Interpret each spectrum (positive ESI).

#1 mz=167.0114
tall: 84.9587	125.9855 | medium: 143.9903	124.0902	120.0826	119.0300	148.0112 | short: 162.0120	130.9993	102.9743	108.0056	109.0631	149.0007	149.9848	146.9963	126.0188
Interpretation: Likely inorganic or metal-containing ion. Eluted at 6.4 min.

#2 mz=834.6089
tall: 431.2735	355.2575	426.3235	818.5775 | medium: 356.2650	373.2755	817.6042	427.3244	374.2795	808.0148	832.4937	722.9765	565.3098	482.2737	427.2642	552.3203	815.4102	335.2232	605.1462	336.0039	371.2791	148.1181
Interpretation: Ion formula probably C48H84NO10+. Eluted at 5.7 min.
Peak formulas, by exact mass: 335.2232 C20H31O4+; 371.2791 C21H39O5+; 373.2755 C24H37O3+; 426.3235 C24H44NO5+; 431.2735 C33H35+; 482.2737 C25H40NO8+; 552.3203 C29H46NO9+; 818.5775 C47H80NO10+

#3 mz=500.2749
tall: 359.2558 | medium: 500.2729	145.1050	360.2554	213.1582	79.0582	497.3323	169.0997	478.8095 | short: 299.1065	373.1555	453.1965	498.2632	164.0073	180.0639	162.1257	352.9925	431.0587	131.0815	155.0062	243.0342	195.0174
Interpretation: Ion formula probably C25H43NO7P+. Likely class: Glycerophospholipids. Eluted at 6.7 min.
Peak formulas, by exact mass: 180.0639 C9H10NO3+; 299.1065 C14H20O5P+; 359.2558 C23H35O3+; 360.2554 C22H34NO3+; 500.2729 C25H43NO7P+ precursor

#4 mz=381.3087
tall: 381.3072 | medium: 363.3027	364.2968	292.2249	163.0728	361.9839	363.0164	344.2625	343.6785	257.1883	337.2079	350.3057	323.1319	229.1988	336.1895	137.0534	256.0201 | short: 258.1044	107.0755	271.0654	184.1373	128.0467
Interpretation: Ion formula probably C22H41N2O3+. A better scan would help confirm this. Eluted at 5.6 min.

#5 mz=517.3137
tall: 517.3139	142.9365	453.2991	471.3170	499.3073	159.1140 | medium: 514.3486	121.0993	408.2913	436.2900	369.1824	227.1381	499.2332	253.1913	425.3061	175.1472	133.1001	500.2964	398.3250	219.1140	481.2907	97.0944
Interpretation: Ion formula C30H45O7+; adduct and structure open. A better scan would help confirm this. Much of the strong signal is not assigned to this ion. Eluted at 5.7 min.

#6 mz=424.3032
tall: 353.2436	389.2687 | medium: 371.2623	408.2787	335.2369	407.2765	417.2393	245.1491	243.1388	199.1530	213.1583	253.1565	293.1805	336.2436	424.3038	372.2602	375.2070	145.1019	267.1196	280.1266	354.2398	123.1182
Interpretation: Ion formula probably C24H42NO5+. Likely class: Steroids and steroid derivatives. Eluted at 5.2 min.
Peak formulas, by exact mass: 123.1182 C9H15+; 145.1019 C11H13+; 267.1196 C14H19O5+; 335.2369 C24H31O+; 353.2436 C24H33O2+; 389.2687 C24H37O4+; 407.2765 C24H39O5+; 408.2787 C23H38NO5+; 424.3038 C24H42NO5+ precursor

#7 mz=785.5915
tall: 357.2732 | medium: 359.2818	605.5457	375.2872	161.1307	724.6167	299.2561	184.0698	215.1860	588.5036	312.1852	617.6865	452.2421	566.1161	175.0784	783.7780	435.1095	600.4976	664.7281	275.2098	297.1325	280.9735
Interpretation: Ion formula probably C48H81O8+. A better scan would help confirm this. Much of the strong signal is not assigned to this ion. Eluted at 6.8 min.

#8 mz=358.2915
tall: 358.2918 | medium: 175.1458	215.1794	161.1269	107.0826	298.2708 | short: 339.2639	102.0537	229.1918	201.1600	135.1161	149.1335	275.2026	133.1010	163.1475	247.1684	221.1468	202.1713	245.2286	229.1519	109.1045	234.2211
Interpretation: Ion formula probably C20H40NO4+. This spectrum alone may not be enough to confirm it. Eluted at 6.7 min.

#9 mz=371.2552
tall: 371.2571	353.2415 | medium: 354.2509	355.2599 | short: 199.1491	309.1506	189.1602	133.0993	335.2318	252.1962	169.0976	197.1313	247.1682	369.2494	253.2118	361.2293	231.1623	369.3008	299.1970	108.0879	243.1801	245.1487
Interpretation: Ion formula C24H35O3+; adduct and structure open. A better scan would help confirm this. Eluted at 5.6 min.

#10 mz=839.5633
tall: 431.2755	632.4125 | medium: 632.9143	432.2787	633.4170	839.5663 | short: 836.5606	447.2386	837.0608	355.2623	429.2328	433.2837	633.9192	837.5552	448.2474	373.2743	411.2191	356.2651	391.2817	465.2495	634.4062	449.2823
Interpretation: Ion formula C48H80NaO10+; adduct and structure open. Eluted at 5.3 min.

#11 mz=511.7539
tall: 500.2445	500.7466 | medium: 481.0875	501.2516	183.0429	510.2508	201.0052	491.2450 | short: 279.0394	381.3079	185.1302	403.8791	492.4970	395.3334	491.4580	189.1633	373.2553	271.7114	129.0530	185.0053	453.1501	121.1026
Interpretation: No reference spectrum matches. No confident formula. By mass alone: 121.1026 C9H13+. Eluted at 5.8 min.

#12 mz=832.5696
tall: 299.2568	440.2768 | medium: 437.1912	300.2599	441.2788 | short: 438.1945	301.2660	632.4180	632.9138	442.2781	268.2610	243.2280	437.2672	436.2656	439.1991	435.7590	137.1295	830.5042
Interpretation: Ion formula probably C40H86N3O10S2+. Another ion of the same compound would help confirm this. Eluted at 6.8 min.
Peak formulas, by exact mass: 299.2568 C18H35O3+

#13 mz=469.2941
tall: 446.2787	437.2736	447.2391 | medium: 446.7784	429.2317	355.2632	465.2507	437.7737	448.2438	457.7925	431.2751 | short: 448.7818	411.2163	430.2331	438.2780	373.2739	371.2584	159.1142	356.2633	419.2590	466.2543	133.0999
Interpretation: Ion formula probably C29H41O5+. Another ion of the same compound would help confirm this. Much of the strong signal is not assigned to this ion. Eluted at 5.3 min.

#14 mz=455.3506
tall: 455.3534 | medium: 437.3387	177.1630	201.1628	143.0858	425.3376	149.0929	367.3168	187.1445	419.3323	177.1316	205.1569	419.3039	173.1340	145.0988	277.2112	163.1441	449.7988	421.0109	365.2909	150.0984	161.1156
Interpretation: Ion formula probably C30H47O3+. Eluted at 5.8 min.

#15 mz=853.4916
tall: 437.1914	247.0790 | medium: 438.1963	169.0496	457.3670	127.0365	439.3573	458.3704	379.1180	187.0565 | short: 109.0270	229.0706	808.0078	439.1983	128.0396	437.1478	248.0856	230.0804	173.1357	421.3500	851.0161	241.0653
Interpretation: C45H73O15+; most likely C45H72O15 as [M+H]+. No structure assigned. Likely class: Prenol lipids. Eluted at 6.4 min.
Peak formulas, by exact mass: 109.0270 C6H5O2+; 169.0496 C8H9O4+; 229.0706 C10H13O6+; 247.0790 C10H15O7+; 379.1180 C22H19O6+; 439.3573 C30H47O2+; 457.3670 C30H49O3+

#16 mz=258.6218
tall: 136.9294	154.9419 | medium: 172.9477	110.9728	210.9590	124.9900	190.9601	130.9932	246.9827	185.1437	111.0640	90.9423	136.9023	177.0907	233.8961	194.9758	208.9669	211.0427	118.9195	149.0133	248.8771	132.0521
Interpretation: Likely inorganic or metal-containing ion. A better scan would help confirm this. Eluted at 7.1 min.

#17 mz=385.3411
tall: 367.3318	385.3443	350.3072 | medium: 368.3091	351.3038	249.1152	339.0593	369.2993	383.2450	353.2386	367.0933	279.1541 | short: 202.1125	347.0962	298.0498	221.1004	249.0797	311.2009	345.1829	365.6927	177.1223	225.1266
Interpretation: Ion formula probably C22H45N2O3+. Eluted at 5.6 min.
Peak formulas, by exact mass: 177.1223 C7H17N2O3+; 350.3072 C22H40NO2+; 351.3038 C21H39N2O2+; 367.3318 C22H43N2O2+; 385.3443 C22H45N2O3+ precursor

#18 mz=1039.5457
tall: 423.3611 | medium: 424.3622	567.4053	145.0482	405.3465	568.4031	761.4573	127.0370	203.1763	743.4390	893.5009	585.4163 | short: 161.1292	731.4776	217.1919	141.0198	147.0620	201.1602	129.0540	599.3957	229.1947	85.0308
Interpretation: Likely 3-Rha(1-2)Ara(1-2)GluA-22-DDMP Soyasaponenol B (NMR), CC1=C(O)C(=O)CC(OC2CC(C)(C)CC3C4=CCC5C6(C)CCC(OC7OC(C(=O)O)C(O)C(O)C7OC7OCC(O)C(O)C7OC7OC(C)C(O)C(O)C7O)C(C)(CO)C6CCC5(C)C4(C)CCC23C)O1 or a close isomer (C53H82O20, [M+H]+). Likely class: Organooxygen compounds. Eluted at 6.4 min.
Peak formulas, by exact mass: 129.0540 C6H9O3+; 141.0198 C6H5O4+; 145.0482 C6H9O4+; 229.1947 C17H25+; 423.3611 C30H47O+; 761.4573 C35H69O17+
Possible structures for C53H82O20 [M+H]+ (probability): 3-Rha(1-2)Ara(1-2)GluA-22-DDMP Soyasaponenol B (NMR), CC1=C(O)C(=O)CC(OC2CC(C)(C)CC3C4=CCC5C6(C)CCC(OC7OC(C(=O)O)C(O)C(O)C7OC7OCC(O)C(O)C7OC7OC(C)C(O)C(O)C7O)C(C)(CO)C6CCC5(C)C4(C)CCC23C)O1: 79%; something else: 21%

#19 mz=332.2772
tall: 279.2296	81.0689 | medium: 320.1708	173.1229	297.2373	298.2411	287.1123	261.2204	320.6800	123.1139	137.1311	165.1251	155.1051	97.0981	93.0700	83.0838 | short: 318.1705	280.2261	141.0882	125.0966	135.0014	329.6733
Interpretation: C18H38NO4+; most likely C18H34O4 as [M+NH4]+. No structure assigned. A better scan would help confirm this. Eluted at 6.2 min.
Peak formulas, by exact mass: 81.0689 C6H9+; 83.0838 C6H11+; 93.0700 C7H9+; 125.0966 C8H13O+; 137.1311 C10H17+; 155.1051 C9H15O2+; 261.2204 C18H29O+; 279.2296 C18H31O2+; 280.2261 C17H30NO2+

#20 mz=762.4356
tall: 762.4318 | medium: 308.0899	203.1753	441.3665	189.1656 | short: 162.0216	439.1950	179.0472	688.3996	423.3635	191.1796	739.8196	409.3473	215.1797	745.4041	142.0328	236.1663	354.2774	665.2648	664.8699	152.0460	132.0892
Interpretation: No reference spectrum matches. No confident formula. Losses from the precursor: NH3 to 745.4041. Eluted at 6.0 min.

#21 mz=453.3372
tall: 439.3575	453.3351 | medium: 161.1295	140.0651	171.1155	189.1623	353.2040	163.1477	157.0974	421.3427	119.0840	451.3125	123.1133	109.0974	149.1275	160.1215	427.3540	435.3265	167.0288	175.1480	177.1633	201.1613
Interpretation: Ion formula probably C30H45O3+. Much of the strong signal is not assigned to this ion. Eluted at 6.1 min.

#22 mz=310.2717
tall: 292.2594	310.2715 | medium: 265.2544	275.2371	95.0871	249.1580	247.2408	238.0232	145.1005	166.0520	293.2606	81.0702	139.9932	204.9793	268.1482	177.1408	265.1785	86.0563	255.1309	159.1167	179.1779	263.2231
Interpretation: Ion formula C19H36NO2+; adduct and structure open. A better scan would help confirm this. Eluted at 6.6 min.

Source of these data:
Source: Mus musculus
Instrument: maXis
Run details: health: NASH,lean, adenomas; genotype: wild type; extract: ethanol-water (9:1); time: 11 months; strain: C57Bl/6; method: reverse phase C18, ESI positive, maXis Impact HD; treatment: normal chow diet; antibiotics: none; material: feces
Dataset: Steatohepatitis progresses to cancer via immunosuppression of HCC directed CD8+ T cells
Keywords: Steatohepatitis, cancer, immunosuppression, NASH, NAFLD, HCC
